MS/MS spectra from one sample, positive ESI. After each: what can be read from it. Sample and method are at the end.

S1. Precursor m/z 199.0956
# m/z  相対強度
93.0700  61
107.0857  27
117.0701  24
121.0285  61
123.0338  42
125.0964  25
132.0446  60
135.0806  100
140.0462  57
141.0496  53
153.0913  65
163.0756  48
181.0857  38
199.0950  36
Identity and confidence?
C10H15O4+; most likely C10H14O4 as [M+H]+. No structure assigned. This scan alone may not settle the call. It comes off at 0.9 min.
Peaks:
  m/z 199.0950 C10H15O4+ (precursor)
  m/z 181.0857 C10H13O3+
  m/z 163.0756 C10H11O2+
  m/z 153.0913 C9H13O2+
  m/z 140.0462 C7H8O3+•
  m/z 135.0806 C9H11O+
  m/z 125.0964 C8H13O+
  m/z 121.0285 C7H5O2+
  m/z 117.0701 C9H9+
  m/z 107.0857 C8H11+
  m/z 93.0700 C7H9+

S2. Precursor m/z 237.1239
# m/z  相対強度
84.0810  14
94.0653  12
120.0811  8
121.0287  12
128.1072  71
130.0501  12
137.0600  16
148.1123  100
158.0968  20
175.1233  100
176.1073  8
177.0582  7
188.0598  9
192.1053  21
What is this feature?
Composition C12H17N2O3+; not identified further. This scan alone may not settle the call. It comes off at 1.0 min.
Peaks:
  m/z 176.1073 C11H14NO+
  m/z 175.1233 C11H15N2+
  m/z 158.0968 C11H12N+
  m/z 148.1123 C10H14N+
  m/z 137.0600 C8H9O2+
  m/z 130.0501 C5H8NO3+
  m/z 128.1072 C7H14NO+
  m/z 121.0287 C7H5O2+
  m/z 120.0811 C8H10N+
  m/z 94.0653 C6H8N+
  m/z 84.0810 C5H10N+

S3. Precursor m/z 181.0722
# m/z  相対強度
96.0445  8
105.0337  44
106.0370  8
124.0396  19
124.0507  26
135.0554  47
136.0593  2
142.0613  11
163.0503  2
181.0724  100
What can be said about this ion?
Composition C7H9N4O2+; not identified further. It comes off at 1.1 min.

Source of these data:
Organism or sample type: Homo sapiens
MS platform: Q Exactive
Run details: method: C18 positive ESI, Q Exactive; material: urine; extract: methanol; clinical group: healthy
Data set: Amerindians UrbanizationGradient
